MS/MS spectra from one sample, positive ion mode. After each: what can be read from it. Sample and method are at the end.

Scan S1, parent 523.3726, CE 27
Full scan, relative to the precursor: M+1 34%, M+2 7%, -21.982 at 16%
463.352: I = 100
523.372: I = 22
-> Ion C32H52NaO4+, likely [M+Na]+ of C32H52O4; structure open. A better scan would help confirm this. Retention 6.0 min.
Fragment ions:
523.372 C32H52NaO4+ (precursor)
463.352 C30H48NaO2+

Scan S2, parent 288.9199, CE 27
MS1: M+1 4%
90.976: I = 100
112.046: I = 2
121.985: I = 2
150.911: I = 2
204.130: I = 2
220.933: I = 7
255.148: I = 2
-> Likely inorganic or metal-containing ion. Retention 6.3 min.

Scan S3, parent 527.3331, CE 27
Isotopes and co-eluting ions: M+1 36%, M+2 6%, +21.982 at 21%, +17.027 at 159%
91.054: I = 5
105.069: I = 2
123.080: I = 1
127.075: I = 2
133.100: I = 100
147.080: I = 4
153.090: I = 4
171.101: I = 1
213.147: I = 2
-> Ion C32H47O6+, likely [M+H]+ of C32H46O6; structure open. Retention 6.0 min.
Fragment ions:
153.090 C9H13O2+
147.080 C10H11O+
133.100 C10H13+
91.054 C7H7+

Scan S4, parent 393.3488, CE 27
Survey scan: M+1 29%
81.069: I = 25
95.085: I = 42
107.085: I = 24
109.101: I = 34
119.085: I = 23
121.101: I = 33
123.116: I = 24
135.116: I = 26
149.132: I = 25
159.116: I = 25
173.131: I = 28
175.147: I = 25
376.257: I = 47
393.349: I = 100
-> Tentative composition C29H45+. Retention 6.0 min.
Fragment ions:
393.349 C29H45+ (precursor)
175.147 C13H19+
173.131 C13H17+
159.116 C12H15+
149.132 C11H17+
135.116 C10H15+
123.116 C9H15+
121.101 C9H13+
119.085 C9H11+
109.101 C8H13+
107.085 C8H11+
95.085 C7H11+
81.069 C6H9+

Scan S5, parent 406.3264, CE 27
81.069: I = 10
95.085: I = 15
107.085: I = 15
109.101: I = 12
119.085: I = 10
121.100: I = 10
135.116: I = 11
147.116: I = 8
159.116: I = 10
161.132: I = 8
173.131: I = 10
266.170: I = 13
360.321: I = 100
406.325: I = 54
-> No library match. No confident formula. Fragments with one fitting formula: 173.131 C13H17+, 161.132 C12H17+, 159.116 C12H15+, 147.116 C11H15+, 135.116 C10H15+, 121.100 C9H13+, 119.085 C9H11+, 109.101 C8H13+, 107.085 C8H11+, 95.085 C7H11+, 81.069 C6H9+. The spectrum may be mixed. Retention 6.2 min.

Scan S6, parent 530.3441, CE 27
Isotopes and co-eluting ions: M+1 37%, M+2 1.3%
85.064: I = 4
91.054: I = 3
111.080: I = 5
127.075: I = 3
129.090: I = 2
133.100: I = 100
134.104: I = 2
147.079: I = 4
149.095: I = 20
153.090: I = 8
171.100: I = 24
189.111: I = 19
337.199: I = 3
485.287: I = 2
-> Ion C31H48NO6+, likely [M+NH4]+ of C31H44O6; structure open. Retention 6.3 min.
Fragment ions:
189.111 C9H17O4+
171.100 C9H15O3+
153.090 C9H13O2+
149.095 C10H13O+
133.100 C10H13+
111.080 C7H11O+
85.064 C5H9O+

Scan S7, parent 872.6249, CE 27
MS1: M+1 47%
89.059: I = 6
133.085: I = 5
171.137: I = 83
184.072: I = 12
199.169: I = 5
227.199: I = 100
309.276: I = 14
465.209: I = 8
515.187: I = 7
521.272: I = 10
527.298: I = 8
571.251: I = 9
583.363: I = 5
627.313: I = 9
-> Likely CCCCCCCCCCCC(=O)OCCOCCOCCOCCOCCOCCOCCOCCOCCOCCOCCOCCOC(=O)CCCCCCC or a close isomer (C44H86O15, [M+NH4]+). Retention 6.2 min.
Fragment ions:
583.363 C28H55O12+
465.209 C24H33O9+
309.276 C20H37O2+
227.199 C14H27O2+
199.169 C12H23O2+
184.072 C9H12O4+•
171.137 C10H19O2+
133.085 C6H13O3+
89.059 C4H9O2+
Ranked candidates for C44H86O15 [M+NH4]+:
CCCCCCCCCCCC(=O)OCCOCCOCCOCCOCCOCCOCCOCCOCCOCCOCCOCCOC(=O)CCCCCCC, p=0.71
CCCCCCCCCCCC(=O)OCCOCCOCCOCCOCCOCCOCCOCCOCCOCCOCCOCCOC(=O)C(CC)CCCC, p=0.03
none of these, p=0.26

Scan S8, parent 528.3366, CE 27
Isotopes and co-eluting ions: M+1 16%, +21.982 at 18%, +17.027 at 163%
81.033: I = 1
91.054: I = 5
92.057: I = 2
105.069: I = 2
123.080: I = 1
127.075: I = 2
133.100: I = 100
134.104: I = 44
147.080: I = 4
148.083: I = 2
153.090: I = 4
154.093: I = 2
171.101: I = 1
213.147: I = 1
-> Tentative composition C32H47O6+. The selected precursor is its M+1 isotope peak. Retention 6.0 min.

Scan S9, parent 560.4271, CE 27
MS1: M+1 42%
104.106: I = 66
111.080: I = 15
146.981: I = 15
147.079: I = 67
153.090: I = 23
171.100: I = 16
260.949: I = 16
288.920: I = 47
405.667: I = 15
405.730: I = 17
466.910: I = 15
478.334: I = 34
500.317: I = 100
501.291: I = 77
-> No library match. No confident formula. Fragments with one fitting formula: 104.106 C5H14NO+. Commonly read as 104.106 (choline), though other structures fit. Retention 6.2 min.

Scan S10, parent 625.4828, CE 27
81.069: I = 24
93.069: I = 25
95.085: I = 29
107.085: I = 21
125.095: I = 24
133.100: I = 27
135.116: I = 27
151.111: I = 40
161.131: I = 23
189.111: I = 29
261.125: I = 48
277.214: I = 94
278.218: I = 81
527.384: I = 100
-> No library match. No confident formula. Fragments with one fitting formula: 161.131 C12H17+, 135.116 C10H15+, 133.100 C10H13+, 107.085 C8H11+, 95.085 C7H11+, 93.069 C7H9+, 81.069 C6H9+. Retention 6.0 min.

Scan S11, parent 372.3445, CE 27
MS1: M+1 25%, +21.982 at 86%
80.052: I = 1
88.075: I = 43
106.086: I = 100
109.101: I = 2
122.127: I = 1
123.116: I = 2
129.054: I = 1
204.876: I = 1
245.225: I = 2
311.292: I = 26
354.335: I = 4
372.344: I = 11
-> Likely N,N-bis(2-hydroxyethyl)octadecanamide, CCCCCCCCCCCCCCCCCC(=O)N(CCO)CCO or a close isomer (C22H45NO3, [M+H]+). Retention 6.3 min.
Fragment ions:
372.344 C22H46NO3+ (precursor)
354.335 C22H44NO2+
311.292 C20H39O2+
106.086 C4H12NO2+
88.075 C4H10NO+
Ranked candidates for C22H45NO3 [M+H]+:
N,N-bis(2-hydroxyethyl)octadecanamide, CCCCCCCCCCCCCCCCCC(=O)N(CCO)CCO, p=0.77
none of these, p=0.23

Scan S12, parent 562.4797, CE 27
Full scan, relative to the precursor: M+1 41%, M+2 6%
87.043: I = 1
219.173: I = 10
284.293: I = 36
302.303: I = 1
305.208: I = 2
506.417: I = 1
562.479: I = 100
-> Tentative composition C35H64NO4+. A better scan would help confirm this. Retention 6.1 min.
Fragment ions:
562.479 C35H64NO4+ (precursor)
305.208 C19H29O3+
284.293 C18H38NO+
219.173 C15H23O+

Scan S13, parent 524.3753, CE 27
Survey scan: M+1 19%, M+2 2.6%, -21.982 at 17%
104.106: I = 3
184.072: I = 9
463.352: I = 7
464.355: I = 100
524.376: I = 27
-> Composition C32H52NaO4+; not identified further. The selected precursor is its M+1 isotope peak. Retention 6.0 min.

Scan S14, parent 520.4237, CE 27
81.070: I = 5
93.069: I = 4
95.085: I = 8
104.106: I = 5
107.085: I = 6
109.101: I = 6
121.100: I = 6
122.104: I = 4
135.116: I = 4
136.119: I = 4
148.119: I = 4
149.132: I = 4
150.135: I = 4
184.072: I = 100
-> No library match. No confident formula. Fragments with one fitting formula: 121.100 C9H13+, 109.101 C8H13+, 107.085 C8H11+, 104.106 C5H14NO+, 95.085 C7H11+, 81.070 C6H9+. The spectrum may be mixed. Retention 6.0 min.

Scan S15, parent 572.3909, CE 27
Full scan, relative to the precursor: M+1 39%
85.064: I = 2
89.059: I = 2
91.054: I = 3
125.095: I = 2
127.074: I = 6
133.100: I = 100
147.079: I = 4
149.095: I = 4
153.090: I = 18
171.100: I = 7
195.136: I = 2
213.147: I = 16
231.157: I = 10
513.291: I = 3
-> Ion C34H54NO6+, likely [M+NH4]+ of C34H50O6; structure open. Retention 6.1 min.
Fragment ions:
231.157 C12H23O4+
213.147 C12H21O3+
171.100 C9H15O3+
153.090 C9H13O2+
147.079 C10H11O+
133.100 C10H13+
127.074 C7H11O2+

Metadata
Sample origin: Helicoverpa armigera
Instrument: Thermo Fusion Tribrid Orbitrap
Treatment: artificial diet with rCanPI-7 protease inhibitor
Material: whole larvae
Method: positive mode
Time: late response (48 h)
Medium: artificial diet
Run details: sample source: Late
Dataset: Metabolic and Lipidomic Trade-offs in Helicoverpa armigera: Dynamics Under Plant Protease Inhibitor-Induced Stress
